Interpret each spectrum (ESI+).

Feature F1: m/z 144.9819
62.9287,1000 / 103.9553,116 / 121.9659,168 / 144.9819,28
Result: Likely inorganic or metal-containing ion. Estimated probability 0.80. Retention time: 15.7 min.

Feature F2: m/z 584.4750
87.0437,50 "C4H7O2+" / 89.0593,1000 "C4H9O2+" / 133.0856,478 "C6H13O3+" / 145.1010,97 "C11H13+" /
157.1008,68 "C12H13+" / 165.0907,92 "C10H13O2+" / 177.1121,80 "C8H17O4+" / 203.1429,55 "C14H19O+" /
221.1537,111 "C14H21O2+" / 352.2396,51
Result: Likely formula C30H62O9 ([M+NH4]+, ion C30H66NO9+). Class: Organooxygen compounds. A better scan would help confirm this. Estimated probability 0.89. Retention time: 15.8 min.
Possible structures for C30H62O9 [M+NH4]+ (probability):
CCCCCCCCCCCCCCOCCOCCOCCOCCOCCOCCOCCOCCO 36%
none of these 64%

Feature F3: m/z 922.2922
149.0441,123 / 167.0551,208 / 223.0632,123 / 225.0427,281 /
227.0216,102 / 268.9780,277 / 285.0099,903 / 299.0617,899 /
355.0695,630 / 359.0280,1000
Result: Likely siloxane background ion. Estimated probability 0.95. Retention time: 15.9 min.

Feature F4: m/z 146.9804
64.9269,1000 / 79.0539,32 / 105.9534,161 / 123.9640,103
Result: Likely inorganic or metal-containing ion. A better scan would help confirm this. Estimated probability 0.78. Retention time: 15.6 min.

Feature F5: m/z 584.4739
87.0438,68 "C4H7O2+" / 89.0593,1000 "C4H9O2+" / 90.0627,131 / 119.0857,39 /
121.1008,40 "C9H13+" / 133.0856,397 "C6H13O3+" / 134.0891,97 / 143.0851,33 /
145.1008,54 "C11H13+" / 177.1118,45 "C8H17O4+"
Result: [M+NH4]+ of C30H62O9; a weak lead is CCCCCCCCCCCCCCOCCOCCOCCOCCOCCOCCOCCOCCO or something close to it. Class: Organooxygen compounds. Estimated probability 0.51. Retention time: 15.9 min.
Possible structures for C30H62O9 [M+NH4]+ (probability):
CCCCCCCCCCCCCCOCCOCCOCCOCCOCCOCCOCCOCCO 26%
none of these 74%

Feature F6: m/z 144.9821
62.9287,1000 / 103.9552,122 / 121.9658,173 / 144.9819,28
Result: Likely inorganic or metal-containing ion. Estimated probability 0.80. Retention time: 15.8 min.

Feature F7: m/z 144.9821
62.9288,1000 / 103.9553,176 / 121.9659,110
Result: Likely inorganic or metal-containing ion. Estimated probability 0.80. Retention time: 15.5 min.

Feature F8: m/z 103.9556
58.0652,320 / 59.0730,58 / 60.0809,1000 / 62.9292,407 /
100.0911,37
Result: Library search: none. No formula scored well. Retention time: 15.8 min.

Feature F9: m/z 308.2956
69.0696,61 "C5H9+" / 70.0649,68 "C4H8N+" / 72.0804,1000 "C4H10N+" / 73.0468,85 /
98.0596,999 "C5H8NO+" / 129.0726,107 / 140.1069,114 "C8H14NO+" / 154.1218,133 "C9H16NO+" /
168.1372,60 "C10H18NO+" / 308.2944,153 "precursor"
Result: Tentatively the lipid FA 16:1 amide of pyrrolidine (C20H37NO, [M+H]+). Estimated probability 0.57. Retention time: 15.3 min.

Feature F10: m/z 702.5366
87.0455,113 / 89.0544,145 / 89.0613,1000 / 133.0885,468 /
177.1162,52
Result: Ion formula probably C35H76NO12+. Some main peaks are unassigned, so the spectrum may be mixed. Retention time: 15.6 min.

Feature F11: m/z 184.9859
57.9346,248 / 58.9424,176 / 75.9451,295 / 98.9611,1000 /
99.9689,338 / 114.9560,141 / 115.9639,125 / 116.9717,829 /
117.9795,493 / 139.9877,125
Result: Likely inorganic or metal-containing ion. Estimated probability 0.80. Retention time: 15.3 min.

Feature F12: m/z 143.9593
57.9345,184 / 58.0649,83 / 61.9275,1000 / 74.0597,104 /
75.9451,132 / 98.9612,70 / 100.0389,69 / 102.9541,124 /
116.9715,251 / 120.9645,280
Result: Likely inorganic or metal-containing ion. Estimated probability 0.80. Retention time: 15.3 min.

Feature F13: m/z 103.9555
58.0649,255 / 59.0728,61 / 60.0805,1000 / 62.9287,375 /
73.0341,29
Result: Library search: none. No formula scored well. Retention time: 15.5 min.

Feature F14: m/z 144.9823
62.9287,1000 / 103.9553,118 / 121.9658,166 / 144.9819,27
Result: Likely inorganic or metal-containing ion. Estimated probability 0.80. Retention time: 15.6 min.

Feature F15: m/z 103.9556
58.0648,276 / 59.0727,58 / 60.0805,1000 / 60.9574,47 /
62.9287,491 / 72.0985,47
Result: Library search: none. No formula scored well. Retention time: 15.4 min.

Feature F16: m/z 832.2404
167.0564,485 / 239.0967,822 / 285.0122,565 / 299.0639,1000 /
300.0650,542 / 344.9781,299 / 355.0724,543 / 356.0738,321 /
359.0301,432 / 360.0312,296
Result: Likely siloxane background ion. Estimated probability 0.95. Retention time: 15.5 min.

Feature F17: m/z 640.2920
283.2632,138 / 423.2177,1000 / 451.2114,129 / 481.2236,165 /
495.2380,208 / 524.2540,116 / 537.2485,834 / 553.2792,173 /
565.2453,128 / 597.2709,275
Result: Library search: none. Tentative formulas, best first: C38H42NO8+ 0.20. Retention time: 15.5 min.

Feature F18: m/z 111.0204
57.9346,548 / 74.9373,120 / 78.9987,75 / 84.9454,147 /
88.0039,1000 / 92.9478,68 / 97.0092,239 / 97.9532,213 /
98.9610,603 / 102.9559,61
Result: Likely inorganic or metal-containing ion. Estimated probability 0.80. Retention time: 15.3 min.

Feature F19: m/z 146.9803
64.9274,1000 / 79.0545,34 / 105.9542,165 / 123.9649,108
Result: Likely inorganic or metal-containing ion. A better scan would help confirm this. Estimated probability 0.78. Retention time: 15.9 min.

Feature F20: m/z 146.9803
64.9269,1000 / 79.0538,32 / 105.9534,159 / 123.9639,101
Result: Likely inorganic or metal-containing ion. A better scan would help confirm this. Estimated probability 0.78. Retention time: 15.8 min.

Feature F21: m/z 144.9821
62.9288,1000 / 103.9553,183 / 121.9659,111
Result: Likely inorganic or metal-containing ion. Estimated probability 0.80. Retention time: 15.9 min.

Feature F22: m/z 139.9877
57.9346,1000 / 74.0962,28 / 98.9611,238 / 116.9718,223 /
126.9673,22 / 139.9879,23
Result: Likely inorganic or metal-containing ion. Estimated probability 0.80. Retention time: 15.7 min.

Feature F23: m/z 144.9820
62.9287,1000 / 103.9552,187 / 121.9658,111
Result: Likely inorganic or metal-containing ion. Estimated probability 0.80. Retention time: 15.6 min.

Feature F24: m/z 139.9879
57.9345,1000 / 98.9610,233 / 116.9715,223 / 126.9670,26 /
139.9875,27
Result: Likely inorganic or metal-containing ion. Estimated probability 0.80. Retention time: 15.5 min.

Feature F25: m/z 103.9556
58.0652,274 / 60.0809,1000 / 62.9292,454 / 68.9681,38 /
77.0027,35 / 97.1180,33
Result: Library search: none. No formula scored well. Retention time: 15.6 min.

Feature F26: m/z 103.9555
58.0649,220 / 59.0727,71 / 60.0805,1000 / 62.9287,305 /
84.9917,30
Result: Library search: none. No formula scored well. Retention time: 15.8 min.

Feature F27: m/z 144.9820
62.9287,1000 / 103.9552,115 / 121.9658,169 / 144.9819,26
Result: Likely inorganic or metal-containing ion. Estimated probability 0.80. Retention time: 15.4 min.

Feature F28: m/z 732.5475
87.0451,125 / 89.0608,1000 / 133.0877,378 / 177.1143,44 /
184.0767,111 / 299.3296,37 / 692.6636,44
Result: Composition C36H78NO13+; not identified further. A better scan would help confirm this. Retention time: 15.6 min.

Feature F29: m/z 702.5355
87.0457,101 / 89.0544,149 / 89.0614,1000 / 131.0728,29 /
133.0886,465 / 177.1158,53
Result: Ion formula probably C35H76NO12+. Some main peaks are unassigned, so the spectrum may be mixed. Retention time: 15.7 min.

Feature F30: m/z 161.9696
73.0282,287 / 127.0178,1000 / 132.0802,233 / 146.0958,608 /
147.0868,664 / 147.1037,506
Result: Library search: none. No formula scored well. Retention time: 15.4 min.

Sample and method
Organism: Piper nigrum
Method: Orbitrap ID-X, LC-MS/MS
Data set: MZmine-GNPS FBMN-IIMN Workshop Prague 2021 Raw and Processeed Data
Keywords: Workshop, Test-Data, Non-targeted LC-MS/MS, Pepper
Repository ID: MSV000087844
